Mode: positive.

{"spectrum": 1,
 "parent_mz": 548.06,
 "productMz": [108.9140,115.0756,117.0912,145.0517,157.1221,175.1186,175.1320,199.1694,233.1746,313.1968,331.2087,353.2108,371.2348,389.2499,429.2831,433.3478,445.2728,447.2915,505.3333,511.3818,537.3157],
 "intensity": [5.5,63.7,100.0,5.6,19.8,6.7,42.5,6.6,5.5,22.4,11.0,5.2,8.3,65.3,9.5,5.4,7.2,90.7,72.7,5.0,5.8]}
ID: Small ions: 157.1221 C9H17O2+, 117.0912 C6H13O2+, 115.0756 C6H11O2+. No confident formula. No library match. Elutes at 7.9 min.

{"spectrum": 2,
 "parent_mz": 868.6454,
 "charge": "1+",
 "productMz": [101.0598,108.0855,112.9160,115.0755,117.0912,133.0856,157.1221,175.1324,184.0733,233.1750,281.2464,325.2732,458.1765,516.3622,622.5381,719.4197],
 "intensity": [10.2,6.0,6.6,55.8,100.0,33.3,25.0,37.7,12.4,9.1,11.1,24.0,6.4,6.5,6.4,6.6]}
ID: Small ions: 157.1221 C9H17O2+, 117.0912 C6H13O2+, 115.0755 C6H11O2+, 101.0598 C5H9O2+. No confident formula. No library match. Elutes at 8.1 min.

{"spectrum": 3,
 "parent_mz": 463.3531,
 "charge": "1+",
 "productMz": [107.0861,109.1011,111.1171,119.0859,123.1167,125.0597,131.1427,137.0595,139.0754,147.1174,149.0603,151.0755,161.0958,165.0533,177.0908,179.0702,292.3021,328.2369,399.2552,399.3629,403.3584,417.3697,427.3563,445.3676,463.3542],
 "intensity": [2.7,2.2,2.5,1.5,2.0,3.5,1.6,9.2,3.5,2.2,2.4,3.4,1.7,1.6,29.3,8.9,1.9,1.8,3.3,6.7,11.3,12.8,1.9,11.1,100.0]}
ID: Small ions: 147.1174 C11H15+, 131.1427 C8H19O+, 125.0597 C7H9O2+, 123.1167 C9H15+, 119.0859 C9H11+, 111.1171 C8H15+, 109.1011 C8H13+, 107.0861 C8H11+. No confident formula. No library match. Elutes at 8.1 min.

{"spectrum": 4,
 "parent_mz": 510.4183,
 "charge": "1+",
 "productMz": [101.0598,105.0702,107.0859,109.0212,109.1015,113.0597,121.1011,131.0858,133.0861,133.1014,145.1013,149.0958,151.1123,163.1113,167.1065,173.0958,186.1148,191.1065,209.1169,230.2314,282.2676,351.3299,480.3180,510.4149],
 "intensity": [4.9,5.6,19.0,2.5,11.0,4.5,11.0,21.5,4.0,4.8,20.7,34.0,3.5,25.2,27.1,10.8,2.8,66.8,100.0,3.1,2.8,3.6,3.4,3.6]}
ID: Small ions: 149.0958 C10H13O+, 145.1013 C11H13+, 131.0858 C10H11+, 109.1015 C8H13+, 107.0859 C8H11+, 105.0702 C8H9+. No confident formula. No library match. Elutes at 8.2 min.

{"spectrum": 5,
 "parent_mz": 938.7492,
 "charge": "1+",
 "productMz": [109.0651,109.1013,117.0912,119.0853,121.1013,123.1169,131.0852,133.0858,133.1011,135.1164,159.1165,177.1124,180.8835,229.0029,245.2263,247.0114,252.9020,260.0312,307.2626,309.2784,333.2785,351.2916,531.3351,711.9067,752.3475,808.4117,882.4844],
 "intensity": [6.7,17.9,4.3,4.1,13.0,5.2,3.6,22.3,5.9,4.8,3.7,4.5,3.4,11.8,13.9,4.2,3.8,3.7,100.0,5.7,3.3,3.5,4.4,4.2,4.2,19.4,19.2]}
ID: Small ions: 123.1169 C9H15+, 109.1013 C8H13+, 109.0651 C7H9O+. No confident formula. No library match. Elutes at 8.3 min.

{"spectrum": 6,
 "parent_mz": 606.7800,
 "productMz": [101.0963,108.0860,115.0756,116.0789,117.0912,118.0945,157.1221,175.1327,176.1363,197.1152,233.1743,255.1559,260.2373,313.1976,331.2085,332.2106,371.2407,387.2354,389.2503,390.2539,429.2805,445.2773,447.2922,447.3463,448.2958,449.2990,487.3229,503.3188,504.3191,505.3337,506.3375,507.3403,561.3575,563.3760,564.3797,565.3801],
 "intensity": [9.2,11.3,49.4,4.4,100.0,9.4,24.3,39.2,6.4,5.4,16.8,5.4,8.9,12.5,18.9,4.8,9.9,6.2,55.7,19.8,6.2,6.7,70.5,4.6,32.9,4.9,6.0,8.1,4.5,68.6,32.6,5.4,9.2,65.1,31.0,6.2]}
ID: Small ions: 157.1221 C9H17O2+, 117.0912 C6H13O2+, 115.0756 C6H11O2+, 101.0963 C6H13O+. No confident formula. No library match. Elutes at 8.3 min.

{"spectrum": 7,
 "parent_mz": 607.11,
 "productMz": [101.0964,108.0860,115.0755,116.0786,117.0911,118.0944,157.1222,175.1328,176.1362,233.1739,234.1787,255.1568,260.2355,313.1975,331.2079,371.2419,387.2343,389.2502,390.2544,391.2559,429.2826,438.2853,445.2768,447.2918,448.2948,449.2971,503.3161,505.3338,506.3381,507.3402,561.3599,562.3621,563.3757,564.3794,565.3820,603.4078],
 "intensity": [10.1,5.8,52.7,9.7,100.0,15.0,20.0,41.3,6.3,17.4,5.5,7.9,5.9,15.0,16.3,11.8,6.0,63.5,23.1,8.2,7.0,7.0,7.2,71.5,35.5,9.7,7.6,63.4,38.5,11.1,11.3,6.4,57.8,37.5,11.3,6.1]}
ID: Small ions: 157.1222 C9H17O2+, 117.0911 C6H13O2+, 115.0755 C6H11O2+, 101.0964 C6H13O+. No confident formula. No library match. Elutes at 8.3 min.

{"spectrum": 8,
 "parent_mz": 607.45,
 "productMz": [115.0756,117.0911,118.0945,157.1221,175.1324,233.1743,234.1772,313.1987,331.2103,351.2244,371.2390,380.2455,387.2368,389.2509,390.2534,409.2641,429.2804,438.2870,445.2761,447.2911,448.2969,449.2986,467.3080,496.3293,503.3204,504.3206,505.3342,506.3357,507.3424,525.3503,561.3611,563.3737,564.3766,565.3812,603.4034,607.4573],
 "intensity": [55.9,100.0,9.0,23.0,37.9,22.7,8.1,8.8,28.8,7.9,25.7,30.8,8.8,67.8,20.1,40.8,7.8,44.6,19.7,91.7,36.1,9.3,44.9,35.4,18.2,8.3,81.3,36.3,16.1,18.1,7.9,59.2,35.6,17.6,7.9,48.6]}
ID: Small ions: 157.1221 C9H17O2+, 117.0911 C6H13O2+, 115.0756 C6H11O2+. No confident formula. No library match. Elutes at 8.3 min.

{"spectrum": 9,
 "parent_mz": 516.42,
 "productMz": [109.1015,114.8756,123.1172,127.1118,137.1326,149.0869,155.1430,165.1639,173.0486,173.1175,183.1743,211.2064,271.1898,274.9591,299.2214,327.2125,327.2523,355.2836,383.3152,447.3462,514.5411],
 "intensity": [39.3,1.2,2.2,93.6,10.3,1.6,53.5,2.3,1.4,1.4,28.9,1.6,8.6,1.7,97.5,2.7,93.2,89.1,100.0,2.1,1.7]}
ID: Small ions: 155.1430 C10H19O+, 137.1326 C10H17+, 127.1118 C8H15O+, 109.1015 C8H13+. No confident formula. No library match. Elutes at 8.4 min.

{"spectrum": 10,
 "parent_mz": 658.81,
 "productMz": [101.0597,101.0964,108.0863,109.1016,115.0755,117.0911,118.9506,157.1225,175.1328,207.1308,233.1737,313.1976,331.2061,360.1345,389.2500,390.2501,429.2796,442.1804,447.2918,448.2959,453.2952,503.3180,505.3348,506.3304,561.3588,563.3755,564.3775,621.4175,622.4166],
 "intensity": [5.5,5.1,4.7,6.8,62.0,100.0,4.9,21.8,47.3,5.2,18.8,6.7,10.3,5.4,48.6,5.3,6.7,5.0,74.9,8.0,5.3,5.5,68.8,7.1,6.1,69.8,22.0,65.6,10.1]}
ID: Small ions: 157.1225 C9H17O2+, 117.0911 C6H13O2+, 115.0755 C6H11O2+, 109.1016 C8H13+, 101.0964 C6H13O+, 101.0597 C5H9O2+. No confident formula. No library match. Elutes at 8.7 min.

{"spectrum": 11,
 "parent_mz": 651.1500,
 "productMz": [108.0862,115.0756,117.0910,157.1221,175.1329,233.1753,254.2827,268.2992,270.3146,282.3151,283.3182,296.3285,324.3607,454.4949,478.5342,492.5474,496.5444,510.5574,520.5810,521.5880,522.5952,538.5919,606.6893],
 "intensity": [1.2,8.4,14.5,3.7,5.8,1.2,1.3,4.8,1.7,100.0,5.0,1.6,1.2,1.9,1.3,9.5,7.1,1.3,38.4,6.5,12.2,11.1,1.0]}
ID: Small ions: 117.0910 C6H13O2+, 115.0756 C6H11O2+. No confident formula. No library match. Elutes at 8.7 min.

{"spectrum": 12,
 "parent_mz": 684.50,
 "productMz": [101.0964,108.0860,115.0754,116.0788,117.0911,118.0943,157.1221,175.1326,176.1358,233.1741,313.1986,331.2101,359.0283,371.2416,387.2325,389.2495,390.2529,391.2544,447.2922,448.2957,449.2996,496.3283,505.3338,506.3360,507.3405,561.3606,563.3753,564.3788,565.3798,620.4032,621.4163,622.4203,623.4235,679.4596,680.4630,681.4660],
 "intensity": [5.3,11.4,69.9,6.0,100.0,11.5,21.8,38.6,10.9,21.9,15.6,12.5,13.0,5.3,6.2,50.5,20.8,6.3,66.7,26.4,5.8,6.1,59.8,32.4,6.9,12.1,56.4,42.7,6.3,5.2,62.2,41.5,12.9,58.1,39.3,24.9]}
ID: Small ions: 157.1221 C9H17O2+, 117.0911 C6H13O2+, 115.0754 C6H11O2+, 101.0964 C6H13O+. No confident formula. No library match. Elutes at 8.8 min.

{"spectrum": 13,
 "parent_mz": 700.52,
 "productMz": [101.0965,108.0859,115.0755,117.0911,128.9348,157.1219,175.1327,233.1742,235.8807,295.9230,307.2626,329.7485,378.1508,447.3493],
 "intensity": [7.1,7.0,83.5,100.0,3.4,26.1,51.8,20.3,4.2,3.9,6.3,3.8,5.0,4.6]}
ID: Small ions: 117.0911 C6H13O2+, 115.0755 C6H11O2+, 101.0965 C6H13O+. No confident formula. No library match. Elutes at 8.9 min.

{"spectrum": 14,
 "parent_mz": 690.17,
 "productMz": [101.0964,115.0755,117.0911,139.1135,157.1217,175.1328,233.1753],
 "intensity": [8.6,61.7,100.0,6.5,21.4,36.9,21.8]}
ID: Small ions: 117.0911 C6H13O2+, 115.0755 C6H11O2+, 101.0964 C6H13O+. No confident formula. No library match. Elutes at 9.0 min.

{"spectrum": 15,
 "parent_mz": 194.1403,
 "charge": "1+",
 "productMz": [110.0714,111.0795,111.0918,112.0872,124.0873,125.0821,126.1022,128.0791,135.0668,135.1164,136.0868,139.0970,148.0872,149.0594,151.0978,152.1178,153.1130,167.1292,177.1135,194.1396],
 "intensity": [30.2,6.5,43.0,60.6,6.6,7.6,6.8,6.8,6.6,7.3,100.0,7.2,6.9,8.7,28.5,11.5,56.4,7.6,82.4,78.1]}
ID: Small ions: 167.1292 C8H15N4+, 153.1130 C7H13N4+, 152.1178 C8H14N3+, 151.0978 C7H11N4+, 139.0970 C6H11N4+, 136.0868 C7H10N3+, 135.1164 C10H15+, 126.1022 C6H12N3+, 125.0821 C5H9N4+, 111.0918 C6H11N2+, 110.0714 C5H8N3+. Often a marker: 110.0714 (histidine immonium); isomers are possible. No confident formula. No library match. Elutes at 9.0 min.

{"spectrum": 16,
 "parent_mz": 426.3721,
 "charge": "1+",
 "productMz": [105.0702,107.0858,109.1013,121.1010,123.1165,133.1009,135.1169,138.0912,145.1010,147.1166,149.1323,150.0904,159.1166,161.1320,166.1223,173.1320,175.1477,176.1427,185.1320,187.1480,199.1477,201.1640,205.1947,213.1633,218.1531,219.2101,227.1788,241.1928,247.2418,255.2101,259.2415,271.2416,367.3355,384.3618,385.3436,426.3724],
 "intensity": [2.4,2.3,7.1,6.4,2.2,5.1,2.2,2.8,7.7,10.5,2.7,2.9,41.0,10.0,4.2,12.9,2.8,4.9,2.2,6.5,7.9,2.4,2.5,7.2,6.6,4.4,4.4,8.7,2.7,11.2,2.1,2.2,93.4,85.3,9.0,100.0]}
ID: Small ions: 173.1320 C13H17+, 161.1320 C12H17+, 159.1166 C12H15+, 147.1166 C11H15+, 145.1010 C11H13+, 109.1013 C8H13+. No confident formula. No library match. Elutes at 9.1 min.

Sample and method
Organisms in the study include: Homo sapiens, Felis catus
Mass spectrometer: qExactive
Preparation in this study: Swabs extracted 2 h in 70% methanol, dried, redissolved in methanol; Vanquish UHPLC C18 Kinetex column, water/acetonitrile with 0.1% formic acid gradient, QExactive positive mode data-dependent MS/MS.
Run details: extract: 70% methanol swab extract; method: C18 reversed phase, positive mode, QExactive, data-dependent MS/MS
Dataset: Fermentation Festival Samples GNPS
Tags: Fermentation
Accession: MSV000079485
